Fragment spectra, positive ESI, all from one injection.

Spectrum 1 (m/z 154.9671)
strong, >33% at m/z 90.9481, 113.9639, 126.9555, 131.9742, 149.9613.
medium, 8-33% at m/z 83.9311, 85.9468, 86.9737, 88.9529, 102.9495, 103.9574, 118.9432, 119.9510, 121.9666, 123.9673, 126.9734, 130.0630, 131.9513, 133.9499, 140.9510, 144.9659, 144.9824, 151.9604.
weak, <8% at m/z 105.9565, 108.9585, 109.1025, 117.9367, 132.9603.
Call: Likely inorganic or metal-containing ion. tR 0.2 min.

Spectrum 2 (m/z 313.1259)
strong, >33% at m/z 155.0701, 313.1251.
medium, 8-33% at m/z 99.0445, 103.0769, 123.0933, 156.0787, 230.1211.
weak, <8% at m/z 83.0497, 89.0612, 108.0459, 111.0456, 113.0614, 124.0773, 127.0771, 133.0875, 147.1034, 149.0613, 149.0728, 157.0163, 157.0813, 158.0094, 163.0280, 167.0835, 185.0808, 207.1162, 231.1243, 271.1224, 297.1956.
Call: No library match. No formula scored well. By mass alone: 99.0445 C5H7O2+, 83.0497 C5H7O+. tR 3.3 min.

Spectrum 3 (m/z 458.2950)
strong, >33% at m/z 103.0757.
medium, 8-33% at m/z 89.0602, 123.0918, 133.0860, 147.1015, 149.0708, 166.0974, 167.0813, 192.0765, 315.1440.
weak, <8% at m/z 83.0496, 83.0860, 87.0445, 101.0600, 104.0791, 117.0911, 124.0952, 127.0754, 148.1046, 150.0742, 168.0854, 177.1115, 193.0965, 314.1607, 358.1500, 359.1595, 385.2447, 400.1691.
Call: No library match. No formula scored well. By mass alone: 166.0974 C8H12N3O+, 123.0918 C7H11N2+, 89.0602 C4H9O2+, 87.0445 C4H7O2+. tR 3.7 min.

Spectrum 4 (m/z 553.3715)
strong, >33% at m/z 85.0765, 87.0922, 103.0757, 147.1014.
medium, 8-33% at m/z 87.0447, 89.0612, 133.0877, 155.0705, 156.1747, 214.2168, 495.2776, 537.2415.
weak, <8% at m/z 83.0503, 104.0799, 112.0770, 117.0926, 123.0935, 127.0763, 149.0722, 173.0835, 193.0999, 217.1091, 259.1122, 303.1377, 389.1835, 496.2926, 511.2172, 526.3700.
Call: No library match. No formula scored well. By mass alone: 156.1747 C10H22N+, 87.0922 C4H11N2+, 87.0447 C4H7O2+, 85.0765 C4H9N2+. tR 3.8 min.

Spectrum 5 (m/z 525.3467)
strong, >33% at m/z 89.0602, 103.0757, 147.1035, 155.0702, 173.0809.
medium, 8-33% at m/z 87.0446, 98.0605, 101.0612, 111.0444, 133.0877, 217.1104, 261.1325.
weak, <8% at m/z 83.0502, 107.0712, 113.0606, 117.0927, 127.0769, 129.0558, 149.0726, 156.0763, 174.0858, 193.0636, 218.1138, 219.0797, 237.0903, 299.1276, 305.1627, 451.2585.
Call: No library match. No formula scored well. By mass alone: 98.0605 C5H8NO+, 89.0602 C4H9O2+, 87.0446 C4H7O2+, 83.0502 C5H7O+. tR 3.9 min.

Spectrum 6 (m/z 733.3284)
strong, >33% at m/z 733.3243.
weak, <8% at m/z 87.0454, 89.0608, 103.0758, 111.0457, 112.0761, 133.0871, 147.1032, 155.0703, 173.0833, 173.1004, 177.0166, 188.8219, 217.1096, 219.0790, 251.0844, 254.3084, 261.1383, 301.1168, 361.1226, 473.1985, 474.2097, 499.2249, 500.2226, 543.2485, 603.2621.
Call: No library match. No formula scored well. By mass alone: 112.0761 C6H10NO+, 103.0758 C5H11O2+, 89.0608 C4H9O2+. tR 4.2 min.

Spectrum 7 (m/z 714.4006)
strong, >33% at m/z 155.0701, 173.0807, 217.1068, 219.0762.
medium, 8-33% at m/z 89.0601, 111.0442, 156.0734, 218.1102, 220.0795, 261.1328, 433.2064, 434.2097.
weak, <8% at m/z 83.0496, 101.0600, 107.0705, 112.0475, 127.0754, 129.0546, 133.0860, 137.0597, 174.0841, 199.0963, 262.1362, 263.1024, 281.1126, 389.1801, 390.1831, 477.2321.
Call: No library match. No formula scored well. By mass alone: 107.0705 C4H11O3+, 89.0601 C4H9O2+, 83.0496 C5H7O+. tR 4.6 min.

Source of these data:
Source: Homo sapiens
Acquired on: Q Exactive
Study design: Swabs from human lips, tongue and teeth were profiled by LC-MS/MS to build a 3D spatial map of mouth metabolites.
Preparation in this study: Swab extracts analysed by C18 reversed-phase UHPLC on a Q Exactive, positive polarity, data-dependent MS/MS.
Material: mouth swab
Method: C18 RP-UHPLC, Q Exactive, positive mode
Project: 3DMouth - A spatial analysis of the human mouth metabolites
